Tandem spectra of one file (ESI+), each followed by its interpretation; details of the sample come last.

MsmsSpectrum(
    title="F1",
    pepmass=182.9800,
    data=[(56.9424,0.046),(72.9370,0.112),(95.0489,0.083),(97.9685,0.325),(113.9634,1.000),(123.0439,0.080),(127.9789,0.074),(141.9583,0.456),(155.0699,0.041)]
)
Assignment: Reads as inorganic or metal-containing ion. It comes off at 386 s.

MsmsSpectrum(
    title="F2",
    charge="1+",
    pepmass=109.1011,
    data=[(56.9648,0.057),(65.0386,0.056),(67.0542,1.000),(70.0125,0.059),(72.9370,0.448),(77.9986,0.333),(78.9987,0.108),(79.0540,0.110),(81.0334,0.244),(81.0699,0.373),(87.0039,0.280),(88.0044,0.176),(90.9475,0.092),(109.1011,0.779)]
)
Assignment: Best ion formula, uncertain: C8H13+. It comes off at 386 s.

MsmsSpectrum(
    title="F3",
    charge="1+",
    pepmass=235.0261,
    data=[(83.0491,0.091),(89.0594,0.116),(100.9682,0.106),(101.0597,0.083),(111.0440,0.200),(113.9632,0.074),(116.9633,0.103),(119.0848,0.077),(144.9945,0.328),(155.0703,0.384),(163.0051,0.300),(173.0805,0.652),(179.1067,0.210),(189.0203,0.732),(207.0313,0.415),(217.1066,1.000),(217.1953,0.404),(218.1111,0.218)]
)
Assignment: Neutral losses: CO to 207.0313, CH2O2 to 189.0203, SO3 to 155.0703. Fragments with one fitting formula: 155.0703 C8H11O3+, 111.0440 C6H7O2+, 101.0597 C5H9O2+, 89.0594 C4H9O2+. It comes off at 387 s.

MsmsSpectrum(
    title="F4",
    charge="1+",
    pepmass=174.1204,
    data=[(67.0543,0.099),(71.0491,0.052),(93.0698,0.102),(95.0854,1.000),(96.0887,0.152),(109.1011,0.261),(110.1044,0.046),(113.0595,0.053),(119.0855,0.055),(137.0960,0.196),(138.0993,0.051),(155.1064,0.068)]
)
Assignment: Likely formula C9H16O3 ([M+H]+, ion C9H17O3+). What was isolated is the M+1 isotope of that ion. It comes off at 388 s.

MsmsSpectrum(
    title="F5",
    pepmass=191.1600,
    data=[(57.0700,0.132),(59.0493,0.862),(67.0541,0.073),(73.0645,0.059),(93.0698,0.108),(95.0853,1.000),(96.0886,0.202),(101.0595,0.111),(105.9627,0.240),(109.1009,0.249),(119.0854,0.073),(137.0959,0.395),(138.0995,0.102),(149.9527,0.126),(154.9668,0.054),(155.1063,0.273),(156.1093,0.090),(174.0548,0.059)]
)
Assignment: Unknown. It comes off at 390 s.

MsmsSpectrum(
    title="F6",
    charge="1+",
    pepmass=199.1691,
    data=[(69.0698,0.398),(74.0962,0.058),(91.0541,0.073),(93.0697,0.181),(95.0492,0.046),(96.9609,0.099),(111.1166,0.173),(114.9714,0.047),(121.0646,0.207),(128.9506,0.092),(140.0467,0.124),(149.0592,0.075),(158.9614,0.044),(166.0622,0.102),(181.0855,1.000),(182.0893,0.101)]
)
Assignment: Likely formula C12H22O2 ([M+H]+, ion C12H23O2+). Much of the strong signal is not assigned to this ion. It comes off at 390 s.

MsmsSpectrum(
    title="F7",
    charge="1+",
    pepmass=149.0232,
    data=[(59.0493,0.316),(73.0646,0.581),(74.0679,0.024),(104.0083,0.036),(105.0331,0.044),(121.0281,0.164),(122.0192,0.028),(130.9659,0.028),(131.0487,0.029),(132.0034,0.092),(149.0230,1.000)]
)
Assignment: Best ion formula, uncertain: C8H5O3+. A better scan would help confirm this. It comes off at 391 s.

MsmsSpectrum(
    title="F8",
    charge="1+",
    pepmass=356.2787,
    data=[(118.0773,0.166,"C9H10+•"),(161.0958,1.000,"C11H13O+"),(176.1195,0.334,"C12H16O+•"),(177.0907,0.395,"C11H13O2+"),(249.1844,0.875),(249.2089,0.043),(250.1888,0.099)]
)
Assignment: Tentatively 1,4-bis(2-tert-butylperoxypropan-2-yl)benzene, CC(C)(C)OOC(C)(C)c1ccc(C(C)(C)OOC(C)(C)C)cc1 (C20H34O4, [M+NH4]+). It comes off at 392 s.
Chance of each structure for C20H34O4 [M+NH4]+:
- 1,4-bis(2-tert-butylperoxypropan-2-yl)benzene, CC(C)(C)OOC(C)(C)c1ccc(C(C)(C)OOC(C)(C)C)cc1, p=0.56
- other, p=0.44

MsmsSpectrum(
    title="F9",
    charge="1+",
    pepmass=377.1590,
    data=[(77.9942,0.042),(94.0036,0.056),(137.0597,0.251,"C8H9O2+"),(151.0751,0.063,"C9H11O2+"),(181.0493,1.000,"C9H9O4+"),(187.0658,0.065),(194.2346,0.061),(288.0987,0.298,"C16H16O5+•"),(302.1126,0.132,"C17H18O5+•")]
)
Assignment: Likely formula C20H24O7 ([M+H]+, ion C20H25O7+). It comes off at 392 s.

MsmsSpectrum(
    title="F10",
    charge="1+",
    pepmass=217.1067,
    data=[(55.0542,0.048,"C4H7+"),(69.0698,0.220,"C5H9+"),(83.0490,0.236,"C5H7O+"),(89.0593,0.047,"C4H9O2+"),(91.0538,0.040,"C7H7+"),(101.0594,0.117,"C5H9O2+"),(111.0439,0.527,"C6H7O2+"),(111.1166,0.078,"C8H15+"),(129.0695,0.256),(147.0796,0.048),(155.0699,1.000,"C8H11O3+ loss of C2H6O2"),(156.0732,0.057),(158.9731,0.044),(173.0806,0.828,"C8H13O4+ loss of C2H4O"),(174.0836,0.044),(176.9846,0.048),(199.0963,0.079,"C10H15O4+ loss of H2O"),(217.1062,0.607,"C10H17O5+ (precursor)")]
)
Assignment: Tentatively Lactone G (AA-DEG), O=C1CCCCC(=O)OCCOCCO1 (C10H16O5, [M+H]+). It comes off at 393 s.
Chance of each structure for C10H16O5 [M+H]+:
- Lactone G (AA-DEG), O=C1CCCCC(=O)OCCOCCO1, p=0.60
- other, p=0.40

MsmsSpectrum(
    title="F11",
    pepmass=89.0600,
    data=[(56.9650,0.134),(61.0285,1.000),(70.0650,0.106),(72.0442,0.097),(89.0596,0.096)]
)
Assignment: Neutral losses: C2H4 to 61.0285. Fragments with one fitting formula: 61.0285 C2H5O2+. It comes off at 394 s.

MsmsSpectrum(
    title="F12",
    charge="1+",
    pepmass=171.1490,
    data=[(69.0700,0.064,"C5H9+"),(72.0443,0.408,"C3H6NO+ loss of C6H13N"),(83.0854,0.104,"C6H11+ loss of C3H8N2O"),(89.0708,0.610,"C3H9N2O+ loss of C6H10"),(93.0697,0.054,"C7H9+ loss of C2H10N2O"),(107.0856,0.065,"C8H11+ loss of CH8N2O"),(109.0283,0.053),(109.1009,0.035,"C8H13+ loss of CH6N2O"),(110.0316,0.039),(111.0803,0.058,"C7H11O+ loss of C2H8N2"),(125.0960,0.052,"C8H13O+ loss of CH6N2"),(127.0389,0.036),(130.9664,0.064),(135.1163,0.053),(142.0577,0.063),(153.0906,0.048),(153.1270,0.032),(171.1490,1.000,"C9H19N2O+ (precursor)")]
)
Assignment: Tentatively 3-Cyclohexyl-1,1-dimethylurea, CN(C)C(=O)NC1CCCCC1 or a related isomer (C9H18N2O, [M+H]+). It comes off at 395 s.
Chance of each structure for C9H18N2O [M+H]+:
- 3-Cyclohexyl-1,1-dimethylurea, CN(C)C(=O)NC1CCCCC1, p=0.30
- other, p=0.70

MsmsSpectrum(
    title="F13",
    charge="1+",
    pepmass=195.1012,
    data=[(81.0334,0.281,"C5H5O+"),(81.0698,0.136,"C6H9+"),(89.0595,0.167),(93.0696,0.093,"C7H9+"),(95.0853,0.355,"C7H11+"),(107.0488,0.081,"C7H7O+ loss of C4H8O2"),(107.0853,0.198,"C8H11+ loss of C3H4O3"),(109.0281,0.077,"C6H5O2+ loss of C5H10O"),(109.9586,0.094),(113.9403,0.117),(113.9635,0.080),(121.1010,0.333,"C9H13+ loss of C2H2O3"),(135.1167,0.078),(163.0391,0.091),(163.0752,0.549,"C10H11O2+ loss of CH4O"),(177.0909,0.180,"C11H13O2+ loss of H2O"),(177.1635,1.000),(178.1672,0.100)]
)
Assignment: Likely formula C11H14O3 ([M+H]+, ion C11H15O3+). It comes off at 396 s.

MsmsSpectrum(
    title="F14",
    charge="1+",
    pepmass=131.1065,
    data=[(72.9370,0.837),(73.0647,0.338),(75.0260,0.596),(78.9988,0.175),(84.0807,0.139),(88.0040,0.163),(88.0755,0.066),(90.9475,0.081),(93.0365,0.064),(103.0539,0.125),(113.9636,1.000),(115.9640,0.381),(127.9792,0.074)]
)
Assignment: Fragments with one fitting formula: 88.0755 C4H10NO+, 84.0807 C5H10N+. It comes off at 396 s.

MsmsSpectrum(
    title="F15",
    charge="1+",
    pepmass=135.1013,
    data=[(73.0647,1.000,"C4H9O+ from *CCOCC"),(74.0680,0.045),(89.0595,0.228,"C4H9O2+ loss of C2H6O")]
)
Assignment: Likely 2-(2-Ethoxyethoxy)ethanol, CCOCCOCCO (C6H14O3, [M+H]+). It comes off at 397 s.
Chance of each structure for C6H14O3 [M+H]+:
- 2-(2-Ethoxyethoxy)ethanol, CCOCCOCCO, p=0.80
- other, p=0.20

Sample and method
Organisms in the study include: Bacteria, Fungi
Acquired on: Q Exactive Plus
Study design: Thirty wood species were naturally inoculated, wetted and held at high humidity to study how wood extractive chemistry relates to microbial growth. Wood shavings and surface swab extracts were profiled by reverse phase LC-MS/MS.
Extract: 50% methanol soak
Method: reverse phase LC-MS/MS, Q Exactive Plus
Material: wood shavings extract
Title: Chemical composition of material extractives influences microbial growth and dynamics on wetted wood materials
Keywords: metabolomics, built environment, wood
